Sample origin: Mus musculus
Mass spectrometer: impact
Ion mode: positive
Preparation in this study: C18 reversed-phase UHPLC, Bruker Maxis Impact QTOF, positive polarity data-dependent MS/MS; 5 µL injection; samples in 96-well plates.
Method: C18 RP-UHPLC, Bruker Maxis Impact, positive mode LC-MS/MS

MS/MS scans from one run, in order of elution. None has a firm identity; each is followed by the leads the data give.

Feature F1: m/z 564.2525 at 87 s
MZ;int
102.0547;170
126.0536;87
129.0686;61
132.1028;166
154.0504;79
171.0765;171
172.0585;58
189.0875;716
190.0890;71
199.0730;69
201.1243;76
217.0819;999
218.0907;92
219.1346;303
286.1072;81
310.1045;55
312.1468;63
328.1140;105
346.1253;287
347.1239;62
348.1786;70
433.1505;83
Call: Fragments with one fitting formula: 171.0765 C7H11N2O3+, 154.0504 C7H8NO3+, 102.0547 C4H8NO2+.

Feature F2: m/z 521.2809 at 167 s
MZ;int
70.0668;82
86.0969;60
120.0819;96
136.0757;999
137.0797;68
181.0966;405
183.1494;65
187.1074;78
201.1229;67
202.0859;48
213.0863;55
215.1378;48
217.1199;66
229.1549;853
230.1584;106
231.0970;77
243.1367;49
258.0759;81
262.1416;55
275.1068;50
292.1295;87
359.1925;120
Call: Fragments with one fitting formula: 136.0757 C8H10NO+, 86.0969 C5H12N+.

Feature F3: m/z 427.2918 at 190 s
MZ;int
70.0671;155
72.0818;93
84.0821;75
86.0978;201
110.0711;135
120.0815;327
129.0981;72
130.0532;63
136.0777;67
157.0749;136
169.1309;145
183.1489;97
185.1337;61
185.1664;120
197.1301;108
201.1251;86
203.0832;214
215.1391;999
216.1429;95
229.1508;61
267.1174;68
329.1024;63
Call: Ion C21H39N4O5+, likely [M+H]+ of C21H38N4O5; structure open. Estimated probability 0.76.
Fragment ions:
72.0818 C4H10N+
110.0711 C5H8N3+
183.1489 C10H19N2O+
215.1391 C10H19N2O3+
Chance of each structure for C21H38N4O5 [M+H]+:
CC(C)CC(NC(=O)C(N)C(C)C)C(=O)N1CCCC1C(=O)NC(C(=O)O)C(C)C (0.16)
CCC(C)C(N)C(=O)NC(C(=O)N1CCCC1C(=O)NC(C(=O)O)C(C)C)C(C)C (in silico) (0.04)
CC(C)CC(N)C(=O)NC(C(=O)N1CCCC1C(=O)NC(C(=O)O)C(C)C)C(C)C (in silico) (0.03)
CCC(C)C(NC(=O)C(N)C(C)C)C(=O)N1CCCC1C(=O)NC(C(=O)O)C(C)C (in silico) (0.03)
something else (0.74)

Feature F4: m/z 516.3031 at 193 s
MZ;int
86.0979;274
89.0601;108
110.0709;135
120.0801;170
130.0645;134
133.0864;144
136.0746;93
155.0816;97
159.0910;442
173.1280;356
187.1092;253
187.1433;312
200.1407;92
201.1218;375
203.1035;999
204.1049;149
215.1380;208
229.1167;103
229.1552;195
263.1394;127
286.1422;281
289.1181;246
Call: Ion C23H42N5O8+, likely [M+H]+ of C23H41N5O8; structure open. A better scan would help confirm this. Estimated probability 0.90.
Fragment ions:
89.0601 C4H9O2+
110.0709 C5H8N3+
130.0645 C9H8N+
133.0864 C6H13O3+
155.0816 C7H11N2O2+
159.0910 C10H11N2+
173.1280 C8H17N2O2+
203.1035 C8H15N2O4+
229.1167 C8H15N5O3+•
229.1552 C11H21N2O3+
263.1394 C14H19N2O3+
286.1422 C14H22O6+•

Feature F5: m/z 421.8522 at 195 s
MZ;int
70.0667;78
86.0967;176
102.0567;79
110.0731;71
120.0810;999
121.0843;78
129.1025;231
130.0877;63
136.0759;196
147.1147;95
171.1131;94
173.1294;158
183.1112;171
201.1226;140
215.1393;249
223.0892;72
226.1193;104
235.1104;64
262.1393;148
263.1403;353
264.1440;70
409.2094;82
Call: Fragments with one fitting formula: 171.1131 C8H15N2O2+, 136.0759 C8H10NO+, 129.1025 C6H13N2O+, 86.0967 C5H12N+.

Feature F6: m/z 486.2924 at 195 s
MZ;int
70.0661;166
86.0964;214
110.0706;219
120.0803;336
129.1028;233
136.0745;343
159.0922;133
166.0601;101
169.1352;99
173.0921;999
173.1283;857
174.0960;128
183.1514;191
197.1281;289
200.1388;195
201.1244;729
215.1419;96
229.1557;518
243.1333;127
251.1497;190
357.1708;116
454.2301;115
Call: Ion formula probably C22H40N5O7+. Estimated probability 0.53.
Fragment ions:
70.0661 C4H8N+
86.0964 C5H12N+
110.0706 C5H8N3+
129.1028 C6H13N2O+
136.0745 C6H8N4+•
159.0922 C10H11N2+
173.0921 C7H13N2O3+
173.1283 C8H17N2O2+
197.1281 C10H17N2O2+
200.1388 C9H18N3O2+
201.1244 C9H17N2O3+
229.1557 C11H21N2O3+
243.1333 C11H19N2O4+
Chance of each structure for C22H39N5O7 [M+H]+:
CCC(C)C(NC(=O)C(N)CO)C(=O)NC(C(=O)N1CCCC1C(=O)NCC(=O)O)C(C)CC (in silico) (0.12)
something else (0.88)

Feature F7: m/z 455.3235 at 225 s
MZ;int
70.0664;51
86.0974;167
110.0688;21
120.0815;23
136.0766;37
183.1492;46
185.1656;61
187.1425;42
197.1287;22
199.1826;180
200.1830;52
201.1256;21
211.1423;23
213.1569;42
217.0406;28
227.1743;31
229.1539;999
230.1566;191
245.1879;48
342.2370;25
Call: Composition C23H43N4O5+; not identified further. A better scan would help confirm this. Estimated probability 0.96.
Fragment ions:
86.0974 C5H12N+
183.1492 C10H19N2O+
185.1656 C10H21N2O+
229.1539 C11H21N2O3+
